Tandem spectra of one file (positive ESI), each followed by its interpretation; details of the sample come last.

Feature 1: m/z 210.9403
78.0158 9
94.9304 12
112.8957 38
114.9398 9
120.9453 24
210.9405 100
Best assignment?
Likely inorganic or metal-containing ion. Collision energy 27.5.

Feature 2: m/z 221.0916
94.0654 3
130.0650 40 C9H8N+
132.0443 27 C8H6NO+
157.0758 19 C10H9N2+
158.0599 60 C10H8NO+
175.0864 100 C10H11N2O+
204.0653 4
221.0920 34 C11H13N2O3+ precursor
Identity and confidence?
[M+H]+ of C11H12N2O3; best candidate, uncertain: Oxindolylalanine, NC(CC1C(=O)Nc2ccccc21)C(=O)O. Collision energy 27.5.
Ranked candidates for C11H12N2O3 [M+H]+: Oxindolylalanine, NC(CC1C(=O)Nc2ccccc21)C(=O)O, p=64% | O=C(O)C1CC2c3ccccc3NOC2N1, p=4% | 2-(3-amino-2-oxo-3,4-dihydro-1H-quinolin-4-yl)acetic acid, NC1C(=O)Nc2ccccc2C1CC(=O)O, p=4% | O=C(O)C1CC2(O)c3ccccc3NC2N1, p=3% | other, p=25%

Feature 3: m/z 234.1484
69.0706 19 C5H9+
81.0704 9 C6H9+
123.0441 15 C7H7O2+
129.0699 20 C10H9+
131.0491 13 C9H7O+
136.0617 100
147.0437 14 C9H7O2+
148.0517 9
149.0596 39 C9H9O2+
157.0648 15 C11H9O+
161.0597 60 C10H9O2+
162.0674 12 C10H10O2+•
164.0704 91 C9H10NO2+
171.1164 9 C13H15+
175.0752 68 C11H11O2+
199.1118 11 C14H15O+
217.1227 74 C14H17O2+
234.1488 100 C14H20NO2+ precursor
Which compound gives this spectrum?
The ion is C14H20NO2+. Collision energy 27.5.

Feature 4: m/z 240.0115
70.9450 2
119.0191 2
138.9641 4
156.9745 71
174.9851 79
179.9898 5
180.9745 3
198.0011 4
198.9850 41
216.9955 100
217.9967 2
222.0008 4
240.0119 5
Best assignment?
Likely inorganic or metal-containing ion. Collision energy 27.5.

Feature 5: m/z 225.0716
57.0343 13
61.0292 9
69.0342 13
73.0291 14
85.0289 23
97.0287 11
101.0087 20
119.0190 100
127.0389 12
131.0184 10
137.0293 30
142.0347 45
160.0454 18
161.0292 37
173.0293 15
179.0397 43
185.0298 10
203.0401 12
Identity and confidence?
By mass alone: 127.0389 C6H7O3+, 85.0289 C4H5O2+, 73.0291 C3H5O2+, 69.0342 C4H5O+. Collision energy 27.5.

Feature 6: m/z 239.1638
55.0550 23 C4H7+
67.0549 49 C5H7+
79.0548 85 C6H7+
81.0704 42 C6H9+
83.0497 31 C5H7O+
91.0546 63 C7H7+
93.0703 100 C7H9+
95.0496 22 C6H7O+
95.0859 23 C7H11+
105.0701 48 C8H9+
107.0857 17 C8H11+
119.0856 26 C9H11+
129.0699 21 C10H9+
147.1167 67 C11H15+
161.1324 19 C12H17+
171.1166 46 C13H15+
189.1268 20 C13H17O+
207.1376 26 C13H19O2+
Best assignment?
C14H23O3+; most likely C14H22O3 as [M+H]+. No structure assigned. Collision energy 27.5.

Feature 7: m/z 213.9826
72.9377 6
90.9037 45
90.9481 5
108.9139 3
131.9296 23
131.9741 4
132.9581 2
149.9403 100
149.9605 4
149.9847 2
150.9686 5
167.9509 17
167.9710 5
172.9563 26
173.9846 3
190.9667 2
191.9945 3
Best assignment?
Likely inorganic or metal-containing ion. Collision energy 27.5.

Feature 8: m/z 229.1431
67.0550 60 C5H7+
69.0706 19 C5H9+
81.0705 88 C6H9+
91.0547 30 C7H7+
93.0704 16 C7H9+
95.0860 26 C7H11+
105.0702 39 C8H9+
107.0856 18 C8H11+
109.1015 34 C8H13+
119.0857 42 C9H11+
121.1014 29 C9H13+
123.1167 31 C9H15+
147.1167 100 C11H15+
165.1275 44 C11H17O+
169.1012 17
196.1248 22
211.1483 41
229.1428 35 C12H21O4+ precursor
Best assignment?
Likely the lipid FA 12:2;O2 (C12H20O4, [M+H]+). Collision energy 27.5.

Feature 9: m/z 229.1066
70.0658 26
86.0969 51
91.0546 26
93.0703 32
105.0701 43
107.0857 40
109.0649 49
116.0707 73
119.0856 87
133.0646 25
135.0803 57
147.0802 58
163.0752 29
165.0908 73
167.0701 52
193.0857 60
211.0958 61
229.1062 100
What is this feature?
Neutral losses: H2O to 211.0958, 2 H2O to 193.0857, CH2O2 + H2O to 165.0908. By mass alone: 135.0803 C9H11O+, 119.0856 C9H11+, 109.0649 C7H9O+, 107.0857 C8H11+, 105.0701 C8H9+, 93.0703 C7H9+, 91.0546 C7H7+, 86.0969 C5H12N+, 70.0658 C4H8N+. Collision energy 27.5.

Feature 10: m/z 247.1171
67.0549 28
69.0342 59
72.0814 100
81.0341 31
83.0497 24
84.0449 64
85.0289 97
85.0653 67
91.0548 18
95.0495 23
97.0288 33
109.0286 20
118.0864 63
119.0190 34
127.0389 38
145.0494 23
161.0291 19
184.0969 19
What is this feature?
Neutral losses: C6H10O5 to 85.0653, C6H12O6 to 67.0549. By mass alone: 127.0389 C6H7O3+, 118.0864 C5H12NO2+, 97.0288 C5H5O2+, 95.0495 C6H7O+, 91.0548 C7H7+, 85.0653 C5H9O+, 85.0289 C4H5O2+, 84.0449 C4H6NO+, 83.0497 C5H7O+, 81.0341 C5H5O+, 72.0814 C4H10N+, 69.0342 C4H5O+. Collision energy 27.5.

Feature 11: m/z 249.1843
57.0706 24 C4H9+ (*C(C)(C)C)
59.0499 1
81.0704 1
93.0702 2 C7H9+
95.0858 1
105.0700 1
119.0855 1
121.1011 1
133.1011 1
137.0596 10 C8H9O2+
147.1166 1
175.1115 1
185.1315 1
193.1220 42 C12H17O2+ (*c1cc(C(C)=O)cc(C(C)(C)C)c1O)
194.1254 1
203.1795 2 C15H23+
231.1371 1
249.1845 100 C16H25O2+ precursor
What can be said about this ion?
[M+H]+ of C16H24O2, probably 3',5'-Bis(tert-butyl)-4'-hydroxyacetophenone, CC(=O)c1cc(C(C)(C)C)c(O)c(C(C)(C)C)c1. Collision energy 27.5.
Ranked candidates for C16H24O2 [M+H]+: 3',5'-Bis(tert-butyl)-4'-hydroxyacetophenone, CC(=O)c1cc(C(C)(C)C)c(O)c(C(C)(C)C)c1, p=73% | 1-(3,5-ditert-butyl-2-hydroxyphenyl)ethanone, CC(=O)c1cc(C(C)(C)C)cc(C(C)(C)C)c1O, p=3% | 7-tert-butyl-2,2,8-trimethyl-3,4-dihydrochromen-6-ol, Cc1c2c(cc(O)c1C(C)(C)C)CCC(C)(C)O2, p=3% | other, p=21%

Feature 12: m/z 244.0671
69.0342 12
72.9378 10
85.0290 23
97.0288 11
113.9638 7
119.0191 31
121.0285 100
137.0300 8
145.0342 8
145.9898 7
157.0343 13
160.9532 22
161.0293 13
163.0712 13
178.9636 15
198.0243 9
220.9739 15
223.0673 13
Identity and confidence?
No annotation. Collision energy 27.5.

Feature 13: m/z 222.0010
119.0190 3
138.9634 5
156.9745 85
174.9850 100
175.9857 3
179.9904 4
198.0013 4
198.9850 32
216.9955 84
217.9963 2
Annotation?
Likely inorganic or metal-containing ion. Collision energy 27.5.

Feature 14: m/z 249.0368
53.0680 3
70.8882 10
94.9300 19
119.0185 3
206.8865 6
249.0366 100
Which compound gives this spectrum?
Likely inorganic or metal-containing ion. Collision energy 27.5.

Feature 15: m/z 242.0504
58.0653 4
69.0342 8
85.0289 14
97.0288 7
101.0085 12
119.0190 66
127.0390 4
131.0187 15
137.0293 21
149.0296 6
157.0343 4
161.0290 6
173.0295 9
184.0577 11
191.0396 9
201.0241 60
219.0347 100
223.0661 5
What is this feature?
By mass alone: 97.0288 C5H5O2+, 85.0289 C4H5O2+, 69.0342 C4H5O+. Collision energy 27.5.

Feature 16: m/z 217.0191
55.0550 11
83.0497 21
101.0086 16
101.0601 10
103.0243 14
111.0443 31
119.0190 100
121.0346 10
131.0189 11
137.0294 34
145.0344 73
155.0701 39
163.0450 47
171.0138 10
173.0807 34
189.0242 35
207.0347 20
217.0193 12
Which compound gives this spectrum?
Neutral losses: CO to 189.0242, C3H2O3 to 131.0189. Collision energy 27.5.

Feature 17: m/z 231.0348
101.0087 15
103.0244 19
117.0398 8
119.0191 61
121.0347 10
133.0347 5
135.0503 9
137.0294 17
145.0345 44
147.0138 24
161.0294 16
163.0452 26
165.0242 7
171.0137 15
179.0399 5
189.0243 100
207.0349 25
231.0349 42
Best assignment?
Neutral losses: C2H2O to 189.0243, C2H4O2 to 171.0137, C3H2O3 to 145.0345. Collision energy 27.5.

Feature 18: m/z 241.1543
58.0659 15 C3H8N+
61.0292 2 C2H5O2+
69.0342 2 C4H5O+
70.0658 2 C4H8N+
84.0813 7 C5H10N+
85.0289 3 C4H5O2+
97.0288 2 C5H5O2+
98.9758 2
119.0190 6
128.1069 3 C7H14NO+
143.0189 2
160.0653 3
161.0294 2
164.0704 2 C9H10NO2+
196.0965 5 C10H14NO3+
201.0241 3
219.0348 5
241.1543 100 C12H21N2O3+ precursor
Best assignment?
Best ion formula, uncertain: C12H21N2O3+. Collision energy 27.5.

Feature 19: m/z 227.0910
55.0186 5 C3H3O+
65.0393 5 C5H5+
67.0551 3
73.0290 40 C3H5O2+
85.0291 4
95.0496 11 C6H7O+
110.0365 3
123.0441 9 C7H7O2+
140.0466 47 C7H8O3+•
153.0543 4
155.0700 73 C8H11O3+
167.0700 9 C9H11O3+
171.0650 6 C8H11O4+
173.0807 6 C8H13O4+
181.0492 100 C9H9O4+
181.0827 4
209.0804 23 C11H13O4+
227.0909 28 C11H15O5+ precursor
Identity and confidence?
[M+H]+ of C11H14O5; best candidate, uncertain: COc1cc(C(=O)CCO)cc(OC)c1O. Class: Organooxygen compounds. Collision energy 27.5.
Ranked candidates for C11H14O5 [M+H]+: COc1cc(C(=O)CCO)cc(OC)c1O, p=67% | other, p=33%

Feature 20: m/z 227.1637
73.0291 24 C3H5O2+
91.0545 17 C7H7+
93.0703 19 C7H9+
95.0495 64 C6H7O+
99.0807 18 C6H11O+
100.1123 30
121.0648 19 C8H9O+
121.1013 20 C9H13+
133.1011 23 C10H13+
140.0466 31
153.0908 21 C9H13O2+
155.0700 47 C8H11O3+
167.0701 100
177.0547 27
181.0491 64
209.0817 25
209.1510 17
227.1620 45 C13H23O3+ precursor
Identity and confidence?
C13H23O3+; most likely C13H22O3 as [M+H]+. No structure assigned. Collision energy 27.5.

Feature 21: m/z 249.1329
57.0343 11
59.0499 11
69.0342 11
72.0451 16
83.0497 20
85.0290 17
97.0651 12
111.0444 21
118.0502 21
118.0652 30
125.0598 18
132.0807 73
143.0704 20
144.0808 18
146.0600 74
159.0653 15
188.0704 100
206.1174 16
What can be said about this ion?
By mass alone: 159.0653 C7H11O4+, 144.0808 C10H10N+, 143.0704 C7H11O3+, 132.0807 C9H10N+, 118.0652 C8H8N+, 97.0651 C6H9O+, 85.0290 C4H5O2+, 83.0497 C5H7O+, 72.0451 C3H6NO+, 69.0342 C4H5O+. Collision energy 27.5.

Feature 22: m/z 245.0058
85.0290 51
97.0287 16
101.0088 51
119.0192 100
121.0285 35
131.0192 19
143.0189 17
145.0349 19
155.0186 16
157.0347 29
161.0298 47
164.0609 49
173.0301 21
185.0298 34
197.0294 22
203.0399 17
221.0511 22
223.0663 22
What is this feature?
By mass alone: 85.0290 C4H5O2+. Collision energy 27.5.

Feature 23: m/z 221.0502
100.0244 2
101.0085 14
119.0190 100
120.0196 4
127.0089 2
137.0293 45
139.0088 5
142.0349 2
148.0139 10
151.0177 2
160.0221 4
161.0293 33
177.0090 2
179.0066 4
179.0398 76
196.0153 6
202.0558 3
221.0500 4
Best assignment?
Neutral losses: C2H2O to 179.0398, C2H4O2 to 161.0293. Collision energy 27.5.

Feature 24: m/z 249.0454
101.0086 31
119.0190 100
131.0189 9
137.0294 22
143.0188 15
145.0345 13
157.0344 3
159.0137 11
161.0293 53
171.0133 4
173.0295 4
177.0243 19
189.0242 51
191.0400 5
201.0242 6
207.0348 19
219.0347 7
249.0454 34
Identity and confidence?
Neutral losses: C2H2O to 207.0348, C2H4O2 to 189.0242. Collision energy 27.5.

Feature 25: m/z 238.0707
79.0549 19 C6H7+ (*c1ccccc1)
87.0081 4
105.0339 4
106.0655 100 C7H8N+
107.0495 14 C7H7O+
132.0444 9 C8H6NO+
135.0441 28 C8H7O2+ (*C(C(=O)O)c1ccccc1)
152.0705 3
192.0654 66 C10H10NO3+
220.0607 2
What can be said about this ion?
[M+H]+ of C11H11NO5, probably 3-[[carboxy(phenyl)methyl]amino]-3-oxopropanoic acid, O=C(O)CC(=O)NC(C(=O)O)c1ccccc1. Class: Carboxylic acids and derivatives. Collision energy 27.5.
Ranked candidates for C11H11NO5 [M+H]+: 3-[[carboxy(phenyl)methyl]amino]-3-oxopropanoic acid, O=C(O)CC(=O)NC(C(=O)O)c1ccccc1, p=72% | other, p=28%
